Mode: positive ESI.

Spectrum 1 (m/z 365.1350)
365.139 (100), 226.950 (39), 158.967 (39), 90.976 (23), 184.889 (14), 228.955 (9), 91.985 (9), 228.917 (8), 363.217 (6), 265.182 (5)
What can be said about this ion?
Best ion formula, uncertain: C20H22NaO5+. This scan alone may not settle the call. It comes off at 571 s.

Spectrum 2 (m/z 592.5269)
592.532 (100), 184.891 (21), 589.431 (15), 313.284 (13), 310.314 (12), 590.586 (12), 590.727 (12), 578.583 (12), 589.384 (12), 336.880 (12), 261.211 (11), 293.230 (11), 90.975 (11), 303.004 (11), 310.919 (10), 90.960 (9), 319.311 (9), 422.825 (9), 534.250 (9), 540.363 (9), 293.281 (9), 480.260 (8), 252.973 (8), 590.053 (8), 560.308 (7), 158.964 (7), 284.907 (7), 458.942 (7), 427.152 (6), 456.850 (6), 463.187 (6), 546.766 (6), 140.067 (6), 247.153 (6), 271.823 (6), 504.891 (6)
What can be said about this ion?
Best ion formula, uncertain: C37H70NO4+. This scan alone may not settle the call. Much of the strong signal is not assigned to this ion. It comes off at 572 s.

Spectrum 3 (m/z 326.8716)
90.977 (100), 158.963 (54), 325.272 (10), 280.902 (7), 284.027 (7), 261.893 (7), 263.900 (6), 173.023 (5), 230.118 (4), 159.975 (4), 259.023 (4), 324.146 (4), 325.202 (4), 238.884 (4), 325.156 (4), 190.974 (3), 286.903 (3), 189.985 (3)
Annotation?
Reads as inorganic or metal-containing ion. This scan alone may not settle the call. (p = 0.68). It comes off at 573 s.

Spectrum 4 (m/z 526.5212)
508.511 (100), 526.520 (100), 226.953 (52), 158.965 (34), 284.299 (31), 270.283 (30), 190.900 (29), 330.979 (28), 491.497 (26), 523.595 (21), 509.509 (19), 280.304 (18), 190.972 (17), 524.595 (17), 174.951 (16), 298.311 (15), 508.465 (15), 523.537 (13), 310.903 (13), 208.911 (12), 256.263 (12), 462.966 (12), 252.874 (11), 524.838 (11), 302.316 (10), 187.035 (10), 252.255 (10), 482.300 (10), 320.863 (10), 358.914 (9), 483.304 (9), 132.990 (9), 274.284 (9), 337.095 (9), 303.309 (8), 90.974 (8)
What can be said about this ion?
Best ion formula, uncertain: C33H68NO3+. Much of the strong signal is not assigned to this ion. It comes off at 577 s.

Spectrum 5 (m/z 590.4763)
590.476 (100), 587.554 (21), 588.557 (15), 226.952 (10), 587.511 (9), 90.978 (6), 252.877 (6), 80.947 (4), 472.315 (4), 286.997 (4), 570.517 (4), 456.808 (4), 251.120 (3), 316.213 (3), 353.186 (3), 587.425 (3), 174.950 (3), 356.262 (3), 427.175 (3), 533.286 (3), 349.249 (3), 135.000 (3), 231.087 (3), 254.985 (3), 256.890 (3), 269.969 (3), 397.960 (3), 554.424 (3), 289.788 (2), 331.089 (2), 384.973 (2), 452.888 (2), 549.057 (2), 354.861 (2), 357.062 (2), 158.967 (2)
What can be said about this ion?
Best ion formula, uncertain: C36H64NO5+. This scan alone may not settle the call. It comes off at 579 s.

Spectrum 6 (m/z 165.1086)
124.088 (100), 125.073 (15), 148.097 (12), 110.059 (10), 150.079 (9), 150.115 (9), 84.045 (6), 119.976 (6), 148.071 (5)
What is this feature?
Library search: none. No confident formula. It comes off at 579 s.

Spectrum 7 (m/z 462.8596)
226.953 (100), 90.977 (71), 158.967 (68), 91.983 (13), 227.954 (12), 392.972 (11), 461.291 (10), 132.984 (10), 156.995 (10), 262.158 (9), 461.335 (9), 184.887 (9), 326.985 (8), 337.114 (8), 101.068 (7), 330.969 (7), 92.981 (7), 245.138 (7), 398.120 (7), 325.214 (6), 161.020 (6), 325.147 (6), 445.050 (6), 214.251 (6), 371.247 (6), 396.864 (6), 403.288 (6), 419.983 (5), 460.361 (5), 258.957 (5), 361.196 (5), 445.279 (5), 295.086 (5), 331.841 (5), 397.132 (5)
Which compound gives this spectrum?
Reads as inorganic or metal-containing ion. This scan alone may not settle the call. (p = 0.69). It comes off at 581 s.

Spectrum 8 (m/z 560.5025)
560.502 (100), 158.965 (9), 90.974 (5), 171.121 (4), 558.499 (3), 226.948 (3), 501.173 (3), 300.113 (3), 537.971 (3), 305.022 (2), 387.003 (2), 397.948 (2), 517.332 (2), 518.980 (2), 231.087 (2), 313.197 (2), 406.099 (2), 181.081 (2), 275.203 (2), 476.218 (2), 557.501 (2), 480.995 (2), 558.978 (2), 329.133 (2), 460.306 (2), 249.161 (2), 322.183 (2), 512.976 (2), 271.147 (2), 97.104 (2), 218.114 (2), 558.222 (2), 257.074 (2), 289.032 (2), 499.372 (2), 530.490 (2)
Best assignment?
Best ion formula, uncertain: C36H66NO3+. This scan alone may not settle the call. It comes off at 584 s.

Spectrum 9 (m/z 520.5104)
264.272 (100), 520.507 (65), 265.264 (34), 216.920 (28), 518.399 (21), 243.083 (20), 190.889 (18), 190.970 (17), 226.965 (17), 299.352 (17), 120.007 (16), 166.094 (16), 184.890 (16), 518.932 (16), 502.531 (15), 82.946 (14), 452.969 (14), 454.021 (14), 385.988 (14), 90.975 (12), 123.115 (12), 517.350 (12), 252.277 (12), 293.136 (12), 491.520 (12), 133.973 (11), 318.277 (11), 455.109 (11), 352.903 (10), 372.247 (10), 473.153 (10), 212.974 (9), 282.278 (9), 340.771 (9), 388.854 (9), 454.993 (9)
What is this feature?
Best ion formula, uncertain: C34H66NO2+. Much of the strong signal is not assigned to this ion. It comes off at 587 s.

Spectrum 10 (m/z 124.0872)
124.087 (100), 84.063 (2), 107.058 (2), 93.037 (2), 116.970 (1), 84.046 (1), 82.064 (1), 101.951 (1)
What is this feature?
Likely formula C6H9N3 ([M+H]+, ion C6H10N3+). It comes off at 588 s.

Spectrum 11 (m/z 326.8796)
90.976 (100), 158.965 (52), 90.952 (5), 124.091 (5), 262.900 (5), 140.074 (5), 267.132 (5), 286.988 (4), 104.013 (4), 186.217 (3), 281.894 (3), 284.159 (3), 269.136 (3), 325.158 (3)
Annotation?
Reads as salt cluster ion (C2H6O6Cl2Na4K+). (p = 0.97). It comes off at 589 s.

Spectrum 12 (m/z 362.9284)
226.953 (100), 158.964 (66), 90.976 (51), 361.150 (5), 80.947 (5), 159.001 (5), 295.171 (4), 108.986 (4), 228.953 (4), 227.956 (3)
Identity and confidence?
Reads as inorganic or metal-containing ion. (p = 0.80). It comes off at 589 s.

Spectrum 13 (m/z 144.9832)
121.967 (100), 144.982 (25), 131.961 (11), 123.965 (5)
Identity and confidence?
Best ion formula, uncertain: C5H2N2NaS+. This scan alone may not settle the call. Much of the strong signal is not assigned to this ion. It comes off at 591 s.

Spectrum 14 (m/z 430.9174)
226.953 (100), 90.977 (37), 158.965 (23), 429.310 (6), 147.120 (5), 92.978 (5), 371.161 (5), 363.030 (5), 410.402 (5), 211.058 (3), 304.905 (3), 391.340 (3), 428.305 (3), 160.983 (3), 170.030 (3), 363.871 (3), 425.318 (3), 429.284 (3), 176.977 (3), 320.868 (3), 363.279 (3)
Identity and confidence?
Reads as inorganic or metal-containing ion. (p = 0.80). It comes off at 593 s.

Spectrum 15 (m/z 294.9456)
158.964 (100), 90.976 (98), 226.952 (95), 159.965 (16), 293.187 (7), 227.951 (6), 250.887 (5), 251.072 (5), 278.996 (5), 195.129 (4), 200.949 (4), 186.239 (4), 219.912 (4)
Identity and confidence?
Reads as inorganic or metal-containing ion. (p = 0.80). It comes off at 594 s.

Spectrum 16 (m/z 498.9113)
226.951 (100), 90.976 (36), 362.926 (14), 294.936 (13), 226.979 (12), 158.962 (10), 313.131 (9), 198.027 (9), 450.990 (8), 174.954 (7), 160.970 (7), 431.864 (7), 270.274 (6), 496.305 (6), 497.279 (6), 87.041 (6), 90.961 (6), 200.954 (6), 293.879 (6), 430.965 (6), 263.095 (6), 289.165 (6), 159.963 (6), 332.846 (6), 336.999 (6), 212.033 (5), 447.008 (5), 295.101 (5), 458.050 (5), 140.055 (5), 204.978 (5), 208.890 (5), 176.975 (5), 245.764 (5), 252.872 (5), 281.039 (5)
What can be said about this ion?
Reads as inorganic or metal-containing ion. This scan alone may not settle the call. (p = 0.73). It comes off at 596 s.

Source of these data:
Organism or sample type: Homo sapiens
Mass spectrometer: impact
Material: feces
Extract: ethanol-water (9:1)
Method: C18 reverse phase, ESI positive, Maxis Impact HD
Time: day 24
Clinical group: healthy
Title: Malawi Legume Study
Keywords: Stool, metabolomics
